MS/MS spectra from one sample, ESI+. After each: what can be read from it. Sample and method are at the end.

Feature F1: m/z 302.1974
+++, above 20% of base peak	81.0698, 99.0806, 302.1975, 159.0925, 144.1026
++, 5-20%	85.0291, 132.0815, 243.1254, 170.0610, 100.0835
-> C15H28NO5+; most likely C15H27NO5 as [M+H]+. No structure assigned. Estimated probability 0.71. Eluted at 2.8 min.
Annotated peaks: 81.0698 C6H9+; 85.0291 C4H5O2+; 99.0806 C6H11O+; 132.0815 C9H10N+ loss of C6H18O5; 144.1026 C7H14NO2+ loss of C8H14O3; 302.1975 C15H28NO5+ precursor

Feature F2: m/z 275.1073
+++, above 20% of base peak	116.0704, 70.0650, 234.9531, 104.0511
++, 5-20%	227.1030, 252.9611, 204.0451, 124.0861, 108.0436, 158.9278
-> C11H19N2O4S+; most likely C11H18N2O4S as [M+H]+. No structure assigned. Estimated probability 0.78. Eluted at 2.6 min.
Annotated peaks: 70.0650 C4H8N+; 116.0704 C5H10NO2+ loss of C6H9NO2S; 227.1030 C10H15N2O4+ loss of CH4S
Candidates for C11H18N2O4S [M+H]+, with the chance of each: 0.21 CSCCC(NC=O)C(=O)N1CCCC1C(=O)O (in silico); 0.79 other

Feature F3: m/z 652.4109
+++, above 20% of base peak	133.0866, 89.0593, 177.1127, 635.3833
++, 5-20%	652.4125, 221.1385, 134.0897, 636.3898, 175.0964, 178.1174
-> Likely HO-PEG14-OH, OCCOCCOCCOCCOCCOCCOCCOCCOCCOCCOCCOCCOCCOCCO (C28H58O15, [M+NH4]+). Likely class: Organooxygen compounds. Estimated probability 0.86. Eluted at 3.4 min.
Annotated peaks: 89.0593 C4H9O2+ from *CCOCCO; 133.0866 C6H13O3+ from *CCOCCOCCO; 175.0964 C8H15O4+; 177.1127 C8H17O4+ from *CCOCCOCCOCCO; 221.1385 C10H21O5+ from *CCOCCOCCOCCOCCO; 652.4125 C28H62NO15+ precursor
Candidates for C28H58O15 [M+NH4]+, with the chance of each: 0.86 HO-PEG14-OH, OCCOCCOCCOCCOCCOCCOCCOCCOCCOCCOCCOCCOCCOCCO; 0.14 other

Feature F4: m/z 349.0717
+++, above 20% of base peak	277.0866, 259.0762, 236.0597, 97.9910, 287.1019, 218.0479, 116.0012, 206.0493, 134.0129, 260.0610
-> Formula candidates: C12H17N2O8S+, score 0.28. Eluted at 1.8 min.

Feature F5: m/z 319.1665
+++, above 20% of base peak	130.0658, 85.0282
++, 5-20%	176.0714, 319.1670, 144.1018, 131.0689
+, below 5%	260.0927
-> Tentatively C[N+](C)(C)CC(CC(=O)[O-])OC(=O)Cc1c[nH]c2ccccc12 (C17H22N2O4, [M+H]+). Likely class: Indoles and derivatives. Estimated probability 0.64. Eluted at 2.9 min.
Annotated peaks: 85.0282 C4H5O2+; 130.0658 C9H8N+ loss of C8H15NO4; 144.1018 C7H14NO2+ loss of C10H9NO2; 176.0714 C10H10NO2+ loss of C7H13NO2; 260.0927 C14H14NO4+ loss of C3H9N; 319.1670 C17H23N2O4+ precursor
Candidates for C17H22N2O4 [M+H]+, with the chance of each: 0.64 C[N+](C)(C)CC(CC(=O)[O-])OC(=O)Cc1c[nH]c2ccccc12; 0.36 other

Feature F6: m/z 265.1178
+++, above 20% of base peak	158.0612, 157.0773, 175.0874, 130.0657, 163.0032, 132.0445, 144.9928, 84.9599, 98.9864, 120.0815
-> Low-mass fragments fit 130.0657 C9H8N+, 120.0815 C8H10N+. Often a marker: 130.0657 (indole methylene), 120.0815 (phenylalanine immonium); isomers are possible. Eluted at 2.1 min.

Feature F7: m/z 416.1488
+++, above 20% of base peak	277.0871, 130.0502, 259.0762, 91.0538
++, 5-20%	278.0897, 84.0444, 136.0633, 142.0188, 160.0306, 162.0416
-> Low-mass fragments fit 162.0416 C6H4N5O+, 130.0502 C5H8NO3+, 84.0444 C4H6NO+. Often a marker: 84.0444 (glutamate or glutamine fragment); isomers are possible. Eluted at 1.8 min.

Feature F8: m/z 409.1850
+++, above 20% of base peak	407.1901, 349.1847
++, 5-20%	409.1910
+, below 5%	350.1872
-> Composition C16H34KO9+; not identified further. This ion alone may not settle the call. Some main peaks are unassigned, so the spectrum may be mixed. Eluted at 2.8 min.

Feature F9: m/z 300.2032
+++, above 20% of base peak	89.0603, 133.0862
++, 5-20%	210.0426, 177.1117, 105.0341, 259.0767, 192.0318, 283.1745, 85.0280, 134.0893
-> Tentatively Hexaethylene glycol, OCCOCCOCCOCCOCCOCCO (C12H26O7, [M+NH4]+). Estimated probability 0.56. Eluted at 1.6 min.
Annotated peaks: 85.0280 C4H5O2+; 89.0603 C4H9O2+; 105.0341 C7H5O+ loss of C5H25NO6; 133.0862 C6H13O3+ loss of C6H17NO4
Candidates for C12H26O7 [M+NH4]+, with the chance of each: 0.56 Hexaethylene glycol, OCCOCCOCCOCCOCCOCCO; 0.44 other

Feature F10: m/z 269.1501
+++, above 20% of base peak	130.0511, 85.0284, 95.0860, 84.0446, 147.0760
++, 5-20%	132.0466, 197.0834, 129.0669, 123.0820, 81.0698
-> Best ion formula, uncertain: C13H21N2O4+. A better scan would help confirm this. Estimated probability 0.74. Eluted at 3.2 min.
Annotated peaks: 81.0698 C6H9+ loss of C7H12N2O4; 84.0446 C4H6NO+ loss of C9H15NO3; 85.0284 C4H5O2+ loss of C9H16N2O2; 95.0860 C7H11+ loss of C6H10N2O4; 129.0669 C5H9N2O2+ loss of C8H12O2; 130.0511 C5H8NO3+ loss of C8H13NO; 147.0760 C5H11N2O3+ loss of C8H10O; 197.0834 C13H11NO+•

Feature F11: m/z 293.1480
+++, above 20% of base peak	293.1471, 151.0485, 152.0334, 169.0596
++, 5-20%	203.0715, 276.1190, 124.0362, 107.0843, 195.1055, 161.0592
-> Tentatively the lipid FA 8:1 amide of glutamine (C13H22N2O4, [M+Na]+). A better scan would help confirm this. Estimated probability 0.53. Eluted at 3.5 min.
Annotated peaks: 151.0485 C5H8N2NaO2+ loss of C8H14O2; 169.0596 C5H10N2NaO3+ loss of C8H12O; 293.1471 C13H22N2NaO4+ precursor

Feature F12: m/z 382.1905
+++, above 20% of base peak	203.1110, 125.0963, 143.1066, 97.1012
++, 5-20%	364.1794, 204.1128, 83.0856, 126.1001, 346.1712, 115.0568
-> Best ion formula, uncertain: C16H32NO7S+. Estimated probability 0.51. Eluted at 3.5 min.
Annotated peaks: 83.0856 C6H11+; 97.1012 C7H13+; 125.0963 C8H13O+; 143.1066 C8H15O2+; 203.1110 C10H19O2S+ loss of C6H13NO5; 364.1794 C16H30NO6S+ loss of H2O

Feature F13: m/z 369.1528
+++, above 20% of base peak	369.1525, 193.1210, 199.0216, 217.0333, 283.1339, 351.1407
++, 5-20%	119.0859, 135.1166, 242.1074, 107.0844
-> Best ion formula, uncertain: C16H26NaO8+. Estimated probability 0.64. Eluted at 3.5 min.
Annotated peaks: 119.0859 C9H11+; 135.1166 C10H15+; 193.1210 C10H18NaO2+ loss of C6H8O6; 199.0216 C6H8NaO6+ loss of C10H18O2; 217.0333 C6H10NaO7+ loss of C10H16O; 369.1525 C16H26NaO8+ precursor

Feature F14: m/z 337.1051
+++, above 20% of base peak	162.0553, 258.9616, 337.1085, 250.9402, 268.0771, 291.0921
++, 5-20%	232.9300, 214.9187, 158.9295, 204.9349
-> Best ion formula, uncertain: C18H18NaO5+. This ion alone may not settle the call. Some main peaks are unassigned, so the spectrum may be mixed. Eluted at 2.0 min.

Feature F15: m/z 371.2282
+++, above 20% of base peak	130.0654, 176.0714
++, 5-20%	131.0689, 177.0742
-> Best ion formula, uncertain: C16H35O9+. A better scan would help confirm this. Some main peaks are unassigned, so the spectrum may be mixed. Eluted at 2.8 min.

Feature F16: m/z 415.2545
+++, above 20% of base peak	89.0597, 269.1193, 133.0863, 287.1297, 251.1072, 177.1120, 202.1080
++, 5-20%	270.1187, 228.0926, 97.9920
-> Best ion formula, uncertain: C18H39O10+. A better scan would help confirm this. Some main peaks are unassigned, so the spectrum may be mixed. Eluted at 3.0 min.

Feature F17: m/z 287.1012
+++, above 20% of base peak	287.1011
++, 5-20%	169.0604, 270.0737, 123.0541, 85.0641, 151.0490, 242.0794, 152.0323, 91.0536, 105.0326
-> Likely Phenylacetylglutamine, NC(=O)CCC(NC(=O)Cc1ccccc1)C(=O)O (C13H16N2O4, [M+Na]+). Estimated probability 0.89. Eluted at 1.6 min.
Annotated peaks: 91.0536 C7H7+ benzyl/tropylium; 123.0541 C4H8N2NaO+ loss of C9H8O3; 151.0490 C5H8N2NaO2+ loss of C8H8O2; 152.0323 C5H7NNaO3+ loss of C8H9NO; 169.0604 C7H9N2O3+ loss of C6H7NaO; 242.0794 C12H13NNaO3+ loss of CH3NO; 270.0737 C13H13NNaO4+ loss of NH3; 287.1011 C13H16N2NaO4+ precursor
Candidates for C13H16N2O4 [M+Na]+, with the chance of each: 0.89 Phenylacetylglutamine, NC(=O)CCC(NC(=O)Cc1ccccc1)C(=O)O; 0.11 other

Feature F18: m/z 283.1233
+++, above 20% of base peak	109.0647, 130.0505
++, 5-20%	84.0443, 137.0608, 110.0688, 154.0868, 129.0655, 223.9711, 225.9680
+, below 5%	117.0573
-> Low-mass fragments fit 154.0868 C8H12NO2+, 137.0608 C8H9O2+, 84.0443 C4H6NO+. Often a marker: 84.0443 (glutamate or glutamine fragment); isomers are possible. Eluted at 2.9 min.

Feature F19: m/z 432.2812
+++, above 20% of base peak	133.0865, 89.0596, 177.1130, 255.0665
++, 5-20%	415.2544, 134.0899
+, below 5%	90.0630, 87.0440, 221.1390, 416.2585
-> Likely Nonaethylene glycol, OCCOCCOCCOCCOCCOCCOCCOCCOCCO (C18H38O10, [M+NH4]+). Likely class: Organooxygen compounds. Estimated probability 0.87. Eluted at 3.0 min.
Annotated peaks: 87.0440 C4H7O2+; 89.0596 C4H9O2+ from *CCOCCO; 133.0865 C6H13O3+ from *CCOCCOCCO; 177.1130 C8H17O4+ from *CCOCCOCCOCCO; 221.1390 C10H21O5+ from *CCOCCOCCOCCOCCO; 415.2544 C18H39O10+ loss of NH3
Candidates for C18H38O10 [M+NH4]+, with the chance of each: 0.87 Nonaethylene glycol, OCCOCCOCCOCCOCCOCCOCCOCCOCCO; 0.13 other

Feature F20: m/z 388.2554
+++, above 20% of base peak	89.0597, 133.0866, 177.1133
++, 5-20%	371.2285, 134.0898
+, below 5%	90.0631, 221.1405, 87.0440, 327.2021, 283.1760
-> Likely Octaethylene glycol, OCCOCCOCCOCCOCCOCCOCCOCCO (C16H34O9, [M+NH4]+). Estimated probability 0.90. Eluted at 2.8 min.
Annotated peaks: 89.0597 C4H9O2+ from *CCOCCO; 133.0866 C6H13O3+ from *CCOCCOCCO; 177.1133 C8H17O4+ from *CCOCCOCCOCCO; 371.2285 C16H35O9+ loss of NH3
Candidates for C16H34O9 [M+NH4]+, with the chance of each: 0.90 Octaethylene glycol, OCCOCCOCCOCCOCCOCCOCCOCCO; 0.10 other

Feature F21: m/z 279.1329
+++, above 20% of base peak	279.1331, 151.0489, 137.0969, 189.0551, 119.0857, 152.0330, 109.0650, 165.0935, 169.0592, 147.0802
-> C12H20N2NaO4+; most likely C12H20N2O4 as [M+Na]+. No structure assigned. A better scan would help confirm this. Estimated probability 0.91. Eluted at 3.0 min.
Annotated peaks: 109.0650 C7H9O+ loss of C5H11N2NaO3; 119.0857 C9H11+ loss of C3H9N2NaO4; 137.0969 C9H13O+ loss of C3H7N2NaO3; 147.0802 C10H11O+ loss of C2H9N2NaO3; 151.0489 C5H8N2NaO2+ loss of C7H12O2; 152.0330 C5H7NNaO3+ loss of C7H13NO; 169.0592 C5H10N2NaO3+ loss of C7H10O; 279.1331 C12H20N2NaO4+ precursor
Candidates for C12H20N2O4 [M+Na]+, with the chance of each: 0.10 C=CCCCCC(=O)NC(CCC(N)=O)C(=O)O (in silico); 0.09 N(2)-[(2E)-3-methylhex-2-enoyl]-glutamine, CCCC(C)=CC(=O)NC(CCC(N)=O)C(=O)O; 0.81 other

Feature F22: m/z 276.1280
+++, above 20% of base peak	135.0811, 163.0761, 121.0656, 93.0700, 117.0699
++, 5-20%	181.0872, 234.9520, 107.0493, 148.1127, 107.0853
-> Best ion formula, uncertain: C12H22NO4S+. Estimated probability 0.66. Eluted at 2.7 min.
Annotated peaks: 93.0700 C7H9+ loss of C5H13NO4S; 107.0493 C7H7O+ loss of C5H15NO3S; 107.0853 C8H11+ loss of C4H11NO4S; 117.0699 C9H9+ loss of C3H13NO4S; 121.0656 C8H9O+ loss of C4H13NO3S; 135.0811 C9H11O+ loss of C3H11NO3S; 163.0761 C10H11O2+ loss of C2H11NO2S; 181.0872 C10H13O3+ loss of C2H9NOS

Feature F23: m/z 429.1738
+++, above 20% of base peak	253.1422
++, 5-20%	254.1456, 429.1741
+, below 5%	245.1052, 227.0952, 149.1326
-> C18H30NaO10+; most likely C18H30O10 as [M+Na]+. No structure assigned. A better scan would help confirm this. Estimated probability 0.79. Eluted at 3.6 min.
Annotated peaks: 253.1422 C12H22NaO4+ loss of C6H8O6; 429.1741 C18H30NaO10+ precursor

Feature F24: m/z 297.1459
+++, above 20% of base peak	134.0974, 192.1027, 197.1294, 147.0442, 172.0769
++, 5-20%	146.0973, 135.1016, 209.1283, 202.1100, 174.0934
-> C14H21N2O5+; most likely C14H20N2O5 as [M+H]+. No structure assigned. Likely class: Carboxylic acids and derivatives. A better scan would help confirm this. Estimated probability 0.91. Eluted at 3.0 min.
Annotated peaks: 134.0974 C9H12N+ loss of C5H9NO5; 146.0973 C10H12N+ loss of C4H9NO5; 147.0442 C9H7O2+ loss of C5H14N2O3; 172.0769 C11H10NO+ loss of C3H11NO4; 192.1027 C11H14NO2+ loss of C3H7NO3; 197.1294 C10H17N2O2+ loss of C4H4O3; 209.1283 C11H17N2O2+ loss of C3H4O3
Candidates for C14H20N2O5 [M+H]+, with the chance of each: 0.10 CC(=O)NC(CCCCn1cccc1C(=O)CO)C(=O)O (in silico); 0.03 CC(=O)NC(CCCCn1c(C=O)ccc1CO)C(=O)O (in silico); 0.87 other

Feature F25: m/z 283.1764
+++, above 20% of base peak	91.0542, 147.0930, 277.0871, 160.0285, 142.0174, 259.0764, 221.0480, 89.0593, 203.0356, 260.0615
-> [M+H]+ of C12H26O7; a weak lead is Hexaethylene glycol, OCCOCCOCCOCCOCCOCCO or something close to it. Some main peaks are unassigned, so the spectrum may be mixed. Eluted at 1.7 min.

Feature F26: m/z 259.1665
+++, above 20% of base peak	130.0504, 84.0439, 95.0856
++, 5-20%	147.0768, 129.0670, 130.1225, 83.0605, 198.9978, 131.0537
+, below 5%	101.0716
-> [M+H]+ of C12H22N2O4; a weak lead is 4-methylhexanoylglutamine, CCC(C)CCC(=O)NC(CCC(N)=O)C(=O)O or something close to it. Estimated probability 0.52. Eluted at 3.3 min.
Annotated peaks: 83.0605 C4H7N2+ loss of C8H16O4; 84.0439 C4H6NO+ loss of C8H17NO3; 95.0856 C7H11+ loss of C5H12N2O4; 129.0670 C5H9N2O2+ loss of C7H14O2; 130.0504 C5H8NO3+ loss of C7H15NO; 130.1225 C7H16NO+ loss of C5H7NO3; 147.0768 C5H11N2O3+ loss of C7H12O
Candidates for C12H22N2O4 [M+H]+, with the chance of each: 0.30 Gln-C7:0, CCCCCCC(=O)NC(CCC(N)=O)C(=O)O; 0.14 4-methylhexanoylglutamine, CCC(C)CCC(=O)NC(CCC(N)=O)C(=O)O; 0.04 CC(C)CCCC(=O)NC(CCC(N)=O)C(=O)O (in silico); 0.52 other

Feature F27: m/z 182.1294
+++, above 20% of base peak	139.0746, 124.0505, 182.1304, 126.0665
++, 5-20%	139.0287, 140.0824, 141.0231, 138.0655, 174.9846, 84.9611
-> C9H16N3O+; most likely C9H15N3O as [M+H]+. No structure assigned. A better scan would help confirm this. Estimated probability 0.91. Eluted at 2.9 min.
Annotated peaks: 124.0505 C5H6N3O+ loss of C4H10; 126.0665 C5H8N3O+ loss of C4H8; 139.0746 C6H9N3O+•; 140.0824 C6H10N3O+ loss of C3H6; 182.1304 C9H16N3O+ precursor

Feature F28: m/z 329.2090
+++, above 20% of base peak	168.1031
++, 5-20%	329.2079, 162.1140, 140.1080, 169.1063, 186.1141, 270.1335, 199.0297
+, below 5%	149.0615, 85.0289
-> C16H29N2O5+; most likely C16H28N2O5 as [M+H]+. No structure assigned. Estimated probability 0.78. Eluted at 2.3 min.
Annotated peaks: 140.1080 C8H14NO+ loss of C8H15NO4; 162.1140 C7H16NO3+ loss of C9H13NO2; 168.1031 C9H14NO2+ loss of C7H15NO3; 186.1141 C9H16NO3+ loss of C7H13NO2; 270.1335 C13H20NO5+ loss of C3H9N; 329.2079 C16H29N2O5+ precursor
Candidates for C16H28N2O5 [M+H]+, with the chance of each: 0.17 C[N+](C)(C)CC(CC(=O)[O-])OC(=O)CCC(=O)N1CCCCC1 (in silico); 0.83 other

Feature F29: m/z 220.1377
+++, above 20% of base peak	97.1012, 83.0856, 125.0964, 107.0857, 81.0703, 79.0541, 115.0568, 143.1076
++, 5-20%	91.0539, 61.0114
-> Best ion formula, uncertain: C10H22NO2S+. This spectrum alone may not be enough to confirm it. Estimated probability 0.80. Eluted at 3.5 min.
Annotated peaks: 61.0114 C2H5S+ loss of C8H17NO2; 79.0541 C6H7+ loss of C4H15NO2S; 81.0703 C6H9+ loss of C4H13NO2S; 83.0856 C6H11+ loss of C4H11NO2S; 91.0539 C7H7+ loss of C3H15NO2S; 97.1012 C7H13+ loss of C3H9NO2S; 107.0857 C8H11+ loss of C2H11NO2S; 125.0964 C8H13O+ loss of C2H9NOS; 143.1076 C8H15O2+ loss of C2H7NS

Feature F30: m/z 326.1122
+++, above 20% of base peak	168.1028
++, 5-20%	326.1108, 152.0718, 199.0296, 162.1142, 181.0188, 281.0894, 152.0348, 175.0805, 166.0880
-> C15H17N3NaO4+; most likely C15H17N3O4 as [M+Na]+. No structure assigned. Estimated probability 0.76. Eluted at 2.4 min.
Annotated peaks: 152.0348 C7H6NO3+ loss of C8H11N2NaO; 152.0718 C8H10NO2+ loss of C7H7N2NaO2; 168.1028 C9H14NO2+ loss of C6H3N2NaO2; 281.0894 C14H14N2NaO3+ loss of CH3NO; 326.1108 C15H17N3NaO4+ precursor
Candidates for C15H17N3O4 [M+Na]+, with the chance of each: 0.35 indol-3-ylacetylglutamine, NC(=O)CCC(NC(=O)Cc1c[nH]c2ccccc12)C(=O)O; 0.65 other

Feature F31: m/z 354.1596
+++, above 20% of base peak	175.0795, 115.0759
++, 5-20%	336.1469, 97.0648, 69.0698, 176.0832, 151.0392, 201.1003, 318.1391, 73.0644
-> Best ion formula, uncertain: C14H28NO7S+. Estimated probability 0.73. Eluted at 2.2 min.
Annotated peaks: 69.0698 C5H9+; 73.0644 C4H9O+; 97.0648 C6H9O+; 115.0759 C6H11O2+; 151.0392 C8H7O3+; 175.0795 C8H15O2S+ loss of C6H13NO5; 318.1391 C14H24NO5S+ loss of 2 H2O

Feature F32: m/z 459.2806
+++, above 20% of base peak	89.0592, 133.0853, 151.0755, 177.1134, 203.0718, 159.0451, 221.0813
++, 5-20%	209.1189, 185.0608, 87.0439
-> Likely decaethylene glycol, OCCOCCOCCOCCOCCOCCOCCOCCOCCOCCO (C20H42O11, [M+H]+). A better scan would help confirm this. Estimated probability 0.75. Eluted at 3.1 min.
Annotated peaks: 87.0439 C4H7O2+; 89.0592 C4H9O2+ from *CCOCCO; 151.0755 C9H11O2+; 159.0451 C10H7O2+; 177.1134 C8H17O4+ from *CCOCCOCCOCCO; 185.0608 C12H9O2+; 203.0718 C12H11O3+; 209.1189 C12H17O3+; 221.0813 C12H13O4+
Candidates for C20H42O11 [M+H]+, with the chance of each: 0.75 decaethylene glycol, OCCOCCOCCOCCOCCOCCOCCOCCOCCOCCO; 0.25 other

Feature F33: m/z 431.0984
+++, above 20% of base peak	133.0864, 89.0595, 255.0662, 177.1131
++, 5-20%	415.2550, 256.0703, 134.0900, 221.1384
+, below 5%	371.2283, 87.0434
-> C21H19O10+; most likely C21H18O10 as [M+H]+. No structure assigned. Eluted at 2.9 min.

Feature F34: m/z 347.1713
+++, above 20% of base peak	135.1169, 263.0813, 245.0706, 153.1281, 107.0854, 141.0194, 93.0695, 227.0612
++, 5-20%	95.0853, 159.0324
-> C16H27O8+; most likely C16H26O8 as [M+H]+. No structure assigned. Estimated probability 0.82. Eluted at 3.5 min.
Annotated peaks: 93.0695 C7H9+; 95.0853 C7H11+; 107.0854 C8H11+; 135.1169 C10H15+; 141.0194 C6H5O4+; 153.1281 C10H17O+ loss of C6H10O7

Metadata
Sample origin: Homo sapiens
Instrument: impact
Preparation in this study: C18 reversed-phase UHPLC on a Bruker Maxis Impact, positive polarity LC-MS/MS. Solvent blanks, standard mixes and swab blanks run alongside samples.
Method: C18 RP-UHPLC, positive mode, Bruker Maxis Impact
Clinical group: type 1 diabetes
Material: Urine
Project: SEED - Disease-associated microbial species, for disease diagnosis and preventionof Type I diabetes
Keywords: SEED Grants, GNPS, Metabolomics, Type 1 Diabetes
